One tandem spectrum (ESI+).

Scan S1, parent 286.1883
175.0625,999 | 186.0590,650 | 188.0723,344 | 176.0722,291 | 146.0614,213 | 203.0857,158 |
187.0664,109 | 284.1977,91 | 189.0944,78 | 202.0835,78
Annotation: Reads as calcium adduct ion (CaC17H28N+). This scan alone may not settle the call. RT 351 s.

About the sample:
Source: Pseudomonas aeruginosa
Mass spectrometer: microTOF LC
Study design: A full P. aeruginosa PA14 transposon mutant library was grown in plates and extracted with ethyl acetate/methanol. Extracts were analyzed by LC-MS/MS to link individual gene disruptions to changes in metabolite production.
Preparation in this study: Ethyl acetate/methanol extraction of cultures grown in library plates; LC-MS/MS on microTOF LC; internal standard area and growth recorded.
Extract: ethyl acetate/methanol
Strain: PA14
Genotype: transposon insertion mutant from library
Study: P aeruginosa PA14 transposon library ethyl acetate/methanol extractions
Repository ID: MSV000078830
